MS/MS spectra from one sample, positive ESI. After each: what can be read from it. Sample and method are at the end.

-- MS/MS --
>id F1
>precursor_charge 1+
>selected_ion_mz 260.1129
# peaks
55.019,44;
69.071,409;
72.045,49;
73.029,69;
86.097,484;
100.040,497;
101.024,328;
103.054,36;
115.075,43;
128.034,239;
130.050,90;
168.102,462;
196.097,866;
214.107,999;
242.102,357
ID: Formula: undetermined. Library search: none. RT 2.3 min.

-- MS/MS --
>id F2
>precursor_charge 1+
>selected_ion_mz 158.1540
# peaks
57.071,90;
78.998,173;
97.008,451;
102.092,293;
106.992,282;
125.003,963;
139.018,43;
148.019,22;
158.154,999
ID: Formula: undetermined. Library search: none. RT 3.4 min.

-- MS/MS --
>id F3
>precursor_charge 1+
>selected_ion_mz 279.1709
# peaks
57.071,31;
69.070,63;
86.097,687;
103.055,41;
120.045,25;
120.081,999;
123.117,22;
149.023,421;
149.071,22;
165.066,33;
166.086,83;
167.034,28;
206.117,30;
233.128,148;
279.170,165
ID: Formula: undetermined. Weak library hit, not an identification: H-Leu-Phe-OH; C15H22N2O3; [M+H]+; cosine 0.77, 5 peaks. RT 2.3 min.

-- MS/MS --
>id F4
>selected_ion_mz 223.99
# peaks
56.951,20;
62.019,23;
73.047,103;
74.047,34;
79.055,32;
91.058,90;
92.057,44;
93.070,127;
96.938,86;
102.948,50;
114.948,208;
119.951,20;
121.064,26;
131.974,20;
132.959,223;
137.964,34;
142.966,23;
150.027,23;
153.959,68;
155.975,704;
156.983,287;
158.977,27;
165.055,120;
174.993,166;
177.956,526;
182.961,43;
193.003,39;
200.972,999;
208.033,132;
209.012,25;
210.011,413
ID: Likely inorganic or metal-containing ion. Estimated probability 0.80. RT 2.7 min.

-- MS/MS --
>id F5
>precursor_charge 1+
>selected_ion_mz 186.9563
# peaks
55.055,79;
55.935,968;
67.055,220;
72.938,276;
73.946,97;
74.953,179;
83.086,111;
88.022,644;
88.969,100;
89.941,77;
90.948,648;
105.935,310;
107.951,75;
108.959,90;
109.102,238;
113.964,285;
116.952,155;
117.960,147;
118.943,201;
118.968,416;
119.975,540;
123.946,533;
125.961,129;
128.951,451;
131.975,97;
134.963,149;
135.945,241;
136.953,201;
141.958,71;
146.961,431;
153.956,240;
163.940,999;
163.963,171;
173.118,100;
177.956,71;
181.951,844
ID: Likely inorganic or metal-containing ion. Estimated probability 0.80. RT 3.2 min.

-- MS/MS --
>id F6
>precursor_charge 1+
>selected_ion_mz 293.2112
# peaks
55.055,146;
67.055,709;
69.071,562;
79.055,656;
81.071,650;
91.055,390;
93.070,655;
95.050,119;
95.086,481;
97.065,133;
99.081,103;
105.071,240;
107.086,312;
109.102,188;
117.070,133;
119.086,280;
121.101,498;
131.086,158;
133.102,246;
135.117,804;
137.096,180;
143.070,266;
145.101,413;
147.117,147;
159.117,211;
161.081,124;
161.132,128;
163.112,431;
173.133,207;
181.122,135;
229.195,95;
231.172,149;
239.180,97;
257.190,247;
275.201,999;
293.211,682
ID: Formula: undetermined. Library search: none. RT 3.1 min.

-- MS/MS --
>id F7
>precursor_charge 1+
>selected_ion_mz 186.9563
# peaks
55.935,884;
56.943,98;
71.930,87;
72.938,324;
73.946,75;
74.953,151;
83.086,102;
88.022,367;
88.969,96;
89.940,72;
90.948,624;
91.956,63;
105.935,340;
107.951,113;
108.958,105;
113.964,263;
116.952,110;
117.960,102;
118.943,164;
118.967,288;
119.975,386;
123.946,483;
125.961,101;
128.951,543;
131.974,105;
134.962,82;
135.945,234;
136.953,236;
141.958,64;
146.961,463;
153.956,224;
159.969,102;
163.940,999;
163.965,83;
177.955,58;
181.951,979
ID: Likely inorganic or metal-containing ion. Estimated probability 0.80. RT 2.5 min.

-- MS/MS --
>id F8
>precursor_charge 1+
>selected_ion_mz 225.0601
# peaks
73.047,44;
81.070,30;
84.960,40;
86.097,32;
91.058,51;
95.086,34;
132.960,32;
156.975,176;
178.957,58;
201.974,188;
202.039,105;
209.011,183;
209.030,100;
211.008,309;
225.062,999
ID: Formula: undetermined. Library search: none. RT 2.8 min.

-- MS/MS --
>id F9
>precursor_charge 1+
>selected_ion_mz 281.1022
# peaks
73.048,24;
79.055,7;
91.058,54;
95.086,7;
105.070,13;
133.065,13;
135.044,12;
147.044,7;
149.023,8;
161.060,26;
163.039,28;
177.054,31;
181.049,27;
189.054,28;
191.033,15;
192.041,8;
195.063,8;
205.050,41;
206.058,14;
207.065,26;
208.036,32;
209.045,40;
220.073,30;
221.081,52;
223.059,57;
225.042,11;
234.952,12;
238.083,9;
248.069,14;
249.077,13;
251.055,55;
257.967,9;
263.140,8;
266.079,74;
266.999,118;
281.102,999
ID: Formula: undetermined. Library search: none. RT 2.8 min.

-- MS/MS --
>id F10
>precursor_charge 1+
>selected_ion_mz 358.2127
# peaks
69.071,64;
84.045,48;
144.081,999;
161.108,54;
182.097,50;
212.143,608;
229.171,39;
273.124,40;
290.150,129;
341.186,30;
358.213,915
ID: Formula: undetermined. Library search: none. RT 2.8 min.

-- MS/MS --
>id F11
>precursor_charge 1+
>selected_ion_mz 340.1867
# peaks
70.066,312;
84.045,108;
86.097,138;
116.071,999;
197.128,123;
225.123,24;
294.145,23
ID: Formula: undetermined. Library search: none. RT 2.2 min.

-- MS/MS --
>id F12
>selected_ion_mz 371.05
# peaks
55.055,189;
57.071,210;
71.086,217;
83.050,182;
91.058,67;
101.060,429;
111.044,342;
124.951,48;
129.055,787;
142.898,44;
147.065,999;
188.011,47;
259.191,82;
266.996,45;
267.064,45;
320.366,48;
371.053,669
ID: Formula: undetermined. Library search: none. RT 3.1 min.

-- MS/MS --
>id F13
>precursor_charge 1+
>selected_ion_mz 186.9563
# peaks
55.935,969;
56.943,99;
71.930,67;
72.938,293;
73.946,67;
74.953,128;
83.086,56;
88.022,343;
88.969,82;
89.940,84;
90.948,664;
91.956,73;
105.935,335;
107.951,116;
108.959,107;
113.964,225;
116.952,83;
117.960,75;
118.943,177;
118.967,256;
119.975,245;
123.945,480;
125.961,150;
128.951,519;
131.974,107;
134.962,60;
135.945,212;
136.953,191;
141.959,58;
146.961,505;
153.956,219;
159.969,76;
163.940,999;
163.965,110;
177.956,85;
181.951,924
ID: Likely inorganic or metal-containing ion. Estimated probability 0.80. RT 2.2 min.

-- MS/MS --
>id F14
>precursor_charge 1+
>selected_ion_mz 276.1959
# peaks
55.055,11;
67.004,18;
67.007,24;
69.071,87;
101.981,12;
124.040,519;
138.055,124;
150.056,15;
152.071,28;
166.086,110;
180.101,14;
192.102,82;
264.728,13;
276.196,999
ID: Formula: undetermined. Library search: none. RT 3.7 min.

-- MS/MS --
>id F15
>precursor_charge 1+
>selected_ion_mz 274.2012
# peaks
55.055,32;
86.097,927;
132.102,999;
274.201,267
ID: Formula: undetermined. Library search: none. RT 2.4 min.

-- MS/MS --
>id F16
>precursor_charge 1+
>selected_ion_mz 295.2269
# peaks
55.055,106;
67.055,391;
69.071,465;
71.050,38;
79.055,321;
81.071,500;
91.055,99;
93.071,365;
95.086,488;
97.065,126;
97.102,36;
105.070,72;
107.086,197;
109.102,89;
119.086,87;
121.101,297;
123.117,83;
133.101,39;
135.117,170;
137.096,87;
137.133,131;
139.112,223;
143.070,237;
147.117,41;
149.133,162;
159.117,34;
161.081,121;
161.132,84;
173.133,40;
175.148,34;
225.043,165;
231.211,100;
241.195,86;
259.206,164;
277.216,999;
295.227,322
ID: Formula: undetermined. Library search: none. RT 3.2 min.

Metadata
Organism or sample type: Cladosporium
Mass spectrometer: Q Exactive Plus
Preparation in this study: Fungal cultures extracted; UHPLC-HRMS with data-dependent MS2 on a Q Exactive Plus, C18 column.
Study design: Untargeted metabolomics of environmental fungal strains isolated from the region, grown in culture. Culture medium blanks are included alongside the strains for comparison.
Method: UHPLC-HRMS ddMS2 C18 Q Exactive Plus
Title: environmental fungi dataset 01
